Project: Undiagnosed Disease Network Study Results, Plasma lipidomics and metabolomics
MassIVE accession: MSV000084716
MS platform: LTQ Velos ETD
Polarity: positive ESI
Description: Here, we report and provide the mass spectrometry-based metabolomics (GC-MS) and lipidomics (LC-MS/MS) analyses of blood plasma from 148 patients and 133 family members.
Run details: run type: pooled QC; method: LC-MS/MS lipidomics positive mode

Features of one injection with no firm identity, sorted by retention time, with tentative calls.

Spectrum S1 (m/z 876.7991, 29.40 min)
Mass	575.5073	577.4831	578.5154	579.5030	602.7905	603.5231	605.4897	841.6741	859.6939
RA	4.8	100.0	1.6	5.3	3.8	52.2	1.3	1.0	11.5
Composition C55H106NO6+; not identified further. Likely class: Glycerolipids. A better scan would help confirm this.
Fragment ions: m/z 603.5231 C38H69NO4+• | m/z 577.4831 C36H65O5+

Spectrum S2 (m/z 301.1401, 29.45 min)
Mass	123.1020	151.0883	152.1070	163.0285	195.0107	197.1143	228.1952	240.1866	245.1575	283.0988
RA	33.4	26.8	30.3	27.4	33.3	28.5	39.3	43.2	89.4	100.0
Ion formula probably C16H22NaO4+. A better scan would help confirm this.

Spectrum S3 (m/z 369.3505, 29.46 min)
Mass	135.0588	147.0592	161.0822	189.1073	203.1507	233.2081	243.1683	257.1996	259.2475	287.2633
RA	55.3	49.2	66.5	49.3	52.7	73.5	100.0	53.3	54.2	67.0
Composition C27H45+; not identified further. A better scan would help confirm this. Much of the strong signal is not assigned to this ion.

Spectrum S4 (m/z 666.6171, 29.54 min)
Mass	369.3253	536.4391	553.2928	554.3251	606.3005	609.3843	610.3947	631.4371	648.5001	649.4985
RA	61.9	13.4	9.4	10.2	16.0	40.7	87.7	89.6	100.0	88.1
Ion formula probably C45H80NO2+. A better scan would help confirm this. Much of the strong signal is not assigned to this ion.

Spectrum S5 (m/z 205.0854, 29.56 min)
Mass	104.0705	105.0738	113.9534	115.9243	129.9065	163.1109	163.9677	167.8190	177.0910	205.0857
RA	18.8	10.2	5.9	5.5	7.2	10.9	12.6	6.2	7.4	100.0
Ion formula probably C12H13O3+. A better scan would help confirm this.

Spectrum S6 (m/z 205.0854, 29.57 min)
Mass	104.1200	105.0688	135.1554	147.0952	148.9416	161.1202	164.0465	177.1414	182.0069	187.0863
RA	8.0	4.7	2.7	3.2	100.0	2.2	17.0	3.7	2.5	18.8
Ion formula probably C12H13O3+. A better scan would help confirm this. Much of the strong signal is not assigned to this ion.

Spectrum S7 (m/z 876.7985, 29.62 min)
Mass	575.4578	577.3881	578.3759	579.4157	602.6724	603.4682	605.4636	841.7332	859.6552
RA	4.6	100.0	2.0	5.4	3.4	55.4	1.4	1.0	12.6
Composition C55H106NO6+; not identified further. A better scan would help confirm this. Much of the strong signal is not assigned to this ion.

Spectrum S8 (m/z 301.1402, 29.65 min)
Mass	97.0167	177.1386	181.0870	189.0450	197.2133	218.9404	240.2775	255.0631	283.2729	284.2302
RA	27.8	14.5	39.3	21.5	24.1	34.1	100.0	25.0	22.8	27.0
Ion formula probably C16H22NaO4+. A better scan would help confirm this.
